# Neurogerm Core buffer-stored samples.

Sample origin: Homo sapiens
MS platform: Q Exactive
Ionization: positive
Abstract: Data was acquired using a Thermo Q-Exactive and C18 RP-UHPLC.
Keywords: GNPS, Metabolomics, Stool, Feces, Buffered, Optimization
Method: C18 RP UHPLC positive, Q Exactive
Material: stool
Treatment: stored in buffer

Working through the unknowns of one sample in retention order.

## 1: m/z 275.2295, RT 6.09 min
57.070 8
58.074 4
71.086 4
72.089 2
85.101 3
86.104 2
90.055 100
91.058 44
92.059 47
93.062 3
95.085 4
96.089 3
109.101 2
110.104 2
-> Fragments with one fitting formula: 57.070 C4H9+.

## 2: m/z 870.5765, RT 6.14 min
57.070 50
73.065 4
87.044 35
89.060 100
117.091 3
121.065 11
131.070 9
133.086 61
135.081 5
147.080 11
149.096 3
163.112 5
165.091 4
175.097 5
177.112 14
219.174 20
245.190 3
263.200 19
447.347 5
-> Fragments with one fitting formula: 133.086 C6H13O3+, 131.070 C6H11O3+, 121.065 C8H9O+, 89.060 C4H9O2+, 87.044 C4H7O2+, 57.070 C4H9+. Often a marker: 133.086 (polyethylene glycol unit), 89.060 (polyethylene glycol unit); isomers are possible.

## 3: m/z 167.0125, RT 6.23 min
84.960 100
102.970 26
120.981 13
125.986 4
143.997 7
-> Reads as inorganic or metal-containing ion.

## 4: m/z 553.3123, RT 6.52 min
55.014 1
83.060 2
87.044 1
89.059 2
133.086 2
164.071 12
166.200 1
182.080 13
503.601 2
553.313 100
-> Fragments with one fitting formula: 133.086 C6H13O3+, 89.059 C4H9O2+, 87.044 C4H7O2+, 83.060 C4H7N2+. Often a marker: 89.059 (polyethylene glycol unit); isomers are possible. Candidate ion formulas, none certain: C28H45N2O9+ 0.13.

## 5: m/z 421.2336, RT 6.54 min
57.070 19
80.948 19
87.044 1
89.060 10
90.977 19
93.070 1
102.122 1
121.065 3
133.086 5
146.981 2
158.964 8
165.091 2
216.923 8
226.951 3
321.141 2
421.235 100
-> Ion formula probably C18H39NaO7P+. This scan alone may not settle the call.

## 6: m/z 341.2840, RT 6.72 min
60.056 17
67.055 4 C5H7+
69.070 7 C5H9+
74.060 4
81.070 20 C6H9+
83.085 7 C6H11+
85.065 22 C5H9O+
93.070 6 C7H9+
95.085 27 C7H11+
105.070 6 C8H9+
107.086 7 C8H11+
109.101 21 C8H13+
121.101 7 C9H13+
133.101 5 C10H13+
135.117 21 C10H15+
145.102 4 C11H13+
147.117 6 C11H15+
149.133 15 C11H17+
159.117 8 C12H15+
163.149 4
173.131 8
175.148 5 C13H19+
187.149 8 C14H19+
189.165 5 C14H21+
199.147 7 C15H19+
213.164 21 C16H21+
227.179 6 C17H23+
229.194 7
241.196 4
259.205 4
266.284 61
267.287 22
309.309 4
323.273 100 C24H35+
324.276 8
341.285 73 C24H37O+ precursor
-> Ion formula probably C24H37O+. Possibly formed in the source.

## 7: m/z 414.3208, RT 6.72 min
57.070 18 C4H9+
71.086 39 C5H11+
89.060 58
93.070 6 C7H9+
121.065 68 C8H9O+
122.068 2
133.086 28
147.080 6 C10H11O+
151.075 3
165.091 46 C10H13O2+
166.094 2
177.112 7
183.102 4
209.117 10 C12H17O3+
227.128 2
247.205 5
271.153 100 C14H23O5+
272.157 7
291.232 5
397.294 11 C23H41O5+
-> C23H44NO5+; most likely C23H40O5 as [M+NH4]+. No structure assigned.
Structure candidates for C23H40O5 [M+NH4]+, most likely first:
CCCCCCC(C)(C)c1ccc(OCCOCCOCCOCCO)cc1, p=30%
other, p=70%

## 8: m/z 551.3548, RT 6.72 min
52.002 1
59.949 1
60.981 1
80.055 1
87.044 2 C4H7O2+
89.060 12
90.977 8
111.042 1 C4H8NaO2+
111.894 1
127.036 1 C4H8NaO3+
133.086 4
155.068 1 C6H12NaO3+
171.064 1 C6H12NaO4+
177.112 1
200.165 1
242.968 1
257.128 1
285.125 1
372.706 1
376.356 1
419.385 1 C26H52NaO2+
457.411 1
470.054 1
551.355 100 C29H52NaO8+ precursor
-> [M+Na]+ of C29H52O8; a weak lead is CCCCCCCCCc1ccc(OCCOCCOCCOCCOCCOCCOCCO)cc1 or something close to it. Another ion of the same compound would help confirm this.

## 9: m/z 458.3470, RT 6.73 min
57.070 24 C4H9+
71.086 46 C5H11+
85.101 5 C6H13+
87.044 6 C4H7O2+
89.060 100
93.070 8 C7H9+
119.049 2
121.065 81 C8H9O+
122.068 3
133.086 70
134.089 2
135.080 4
147.080 12 C10H11O+
163.112 2
165.091 56 C10H13O2+
166.094 3
177.112 11
209.117 20 C12H17O3+
227.128 5 C12H19O4+
247.205 15 C17H27O+
271.153 4 C14H23O5+
291.231 17
315.180 98 C16H27O6+
316.183 9
335.258 2
441.321 28 C25H45O6+
442.324 5
447.347 4
-> [M+NH4]+ of C25H44O6; a weak lead is CCCCCCCCCc1ccc(OCCOCCOCCOCCOCCO)cc1 or something close to it. Likely class: Benzene and substituted derivatives.
Structure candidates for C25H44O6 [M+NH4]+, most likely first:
CCCCCCC(C)(C)c1ccc(OCCOCCOCCOCCOCCO)cc1, p=28%
CCCCCCCCCc1ccc(OCCOCCOCCOCCOCCO)cc1, p=14%
other, p=58%

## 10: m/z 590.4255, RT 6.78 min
57.070 14 C4H9+
71.086 35 C5H11+
85.101 20 C6H13+
87.044 14 C4H7O2+
89.060 100
93.070 3
107.070 2
121.065 28 C8H9O+
131.070 5 C6H11O3+
133.086 66
135.080 4
147.080 11 C10H11O+
149.096 6 C10H13O+
163.112 4 C11H15O+
165.091 18 C10H13O2+
177.112 16
191.106 3
209.117 6 C12H17O3+
221.137 2
247.205 17 C17H27O+
273.221 2
291.231 25 C19H31O2+
292.235 2
335.258 4
447.258 5 C22H39O9+
447.347 4
573.400 4 C31H57O9+
-> [M+NH4]+ of C31H56O9; a weak lead is CCCCCCCCCc1ccc(OCCOCCOCCOCCOCCOCCOCCOCCO)cc1 or something close to it.
Structure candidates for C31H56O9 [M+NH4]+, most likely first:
CCCCCCCCCc1ccc(OCCOCCOCCOCCOCCOCCOCCOCCO)cc1, p=30%
CCCCCCC(C)(C)c1ccc(OCCOCCOCCOCCOCCOCCOCCOCCO)cc1, p=20%
other, p=50%

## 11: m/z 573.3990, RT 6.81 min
57.070 10 C4H9+
69.096 4
71.086 32 C5H11+
85.101 10 C6H13+
87.044 32 C4H7O2+
89.060 100
90.977 6
121.065 23 C8H9O+
131.070 7 C6H11O3+
133.086 52
135.081 6 C9H11O+
147.080 6 C10H11O+
149.096 7 C10H13O+
165.091 7 C10H13O2+
166.124 4
247.205 9 C17H27O+
291.231 27 C19H31O2+
-> [M+H]+ of C31H56O9; a weak lead is CCCCCCCCCc1ccc(OCCOCCOCCOCCOCCOCCOCCOCCO)cc1 or something close to it.
Structure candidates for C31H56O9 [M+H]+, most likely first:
CCCCCCCCCc1ccc(OCCOCCOCCOCCOCCOCCOCCOCCO)cc1, p=36%
CCCCCCC(C)(C)c1ccc(OCCOCCOCCOCCOCCOCCOCCOCCO)cc1, p=4%
CCCCC(CCCC)c1ccc(OCCOCCOCCOCCOCCOCCOCCOCCO)cc1, p=3%
other, p=57%

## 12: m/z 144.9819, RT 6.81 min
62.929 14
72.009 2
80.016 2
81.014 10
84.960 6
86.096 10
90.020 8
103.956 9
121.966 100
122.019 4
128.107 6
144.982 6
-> Reads as inorganic or metal-containing ion. This scan alone may not settle the call.

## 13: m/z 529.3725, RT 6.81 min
57.070 23 C4H9+
64.094 2
71.086 34 C5H11+
80.055 3
85.101 15 C6H13+
87.044 12 C4H7O2+
89.060 100
93.070 3
119.086 3
121.065 39 C8H9O+
133.086 62
135.081 5 C9H11O+
138.110 3
142.939 5
147.079 3
149.095 4 C10H13O+
163.111 3
165.091 15 C10H13O2+
177.112 7
209.118 4
247.205 20 C17H27O+
253.236 3
291.231 21 C19H31O2+
303.135 4
344.218 5
447.347 5 C28H47O4+
-> C29H53O8+; most likely C29H52O8 as [M+H]+. No structure assigned.
Structure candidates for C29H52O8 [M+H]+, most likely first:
CCCCCCCCCc1ccc(OCCOCCOCCOCCOCCOCCOCCO)cc1, p=22%
CCCCCCC(C)(C)c1ccc(OCCOCCOCCOCCOCCOCCOCCO)cc1, p=15%
other, p=63%

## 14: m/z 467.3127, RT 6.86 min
55.914 1
57.070 2 C4H9+
70.933 1
71.086 2 C5H11+
83.086 2 C6H11+
85.101 1 C6H13+
89.060 13
133.086 7
151.075 14 C9H11O2+
186.127 2
191.106 3 C12H15O2+
283.174 3
317.246 6 C21H33O2+
339.220 2
349.312 1
357.230 2
451.051 1
467.313 100 C28H44NaO4+ precursor
-> C28H44NaO4+; most likely C28H44O4 as [M+Na]+. No structure assigned. This scan alone may not settle the call.

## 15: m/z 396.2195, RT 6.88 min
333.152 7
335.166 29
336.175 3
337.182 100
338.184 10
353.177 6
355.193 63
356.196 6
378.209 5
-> Candidate ion formulas, none certain: C21H34NO4S+ 0.71. The first would be C21H33NO4S as [M+H]+. Assuming C21H34NO4S+: fragments: 378.209 C21H32NO3S+, 355.193 C19H31O4S+, 353.177 C19H29O4S+, 337.182 C19H29O3S+, 335.166 C19H27O3S+, 333.152 C19H25O3S+.

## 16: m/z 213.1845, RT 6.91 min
54.084 4
55.055 30 C4H7+
57.070 30 C4H9+
67.054 9 C5H7+
69.070 39 C5H9+
71.086 26 C5H11+
79.054 8 C6H7+
81.070 44 C6H9+
83.086 41 C6H11+
85.065 7 C5H9O+
85.101 13 C6H13+
88.076 100
88.871 6
93.070 25 C7H9+
95.085 49 C7H11+
97.065 13 C6H9O+
97.101 50 C7H13+
104.934 5
107.086 30 C8H11+
109.101 22 C8H13+
111.080 12 C7H11O+
111.117 11 C8H15+
121.101 47
123.117 7 C9H15+
125.096 13 C8H13O+
131.930 34
135.117 30 C10H15+
139.111 11 C9H15O+
145.028 6
149.940 98
154.122 7
161.867 5
177.164 76 C13H21+
195.174 28 C13H23O+
-> C13H25O2+; most likely C13H24O2 as [M+H]+. No structure assigned.
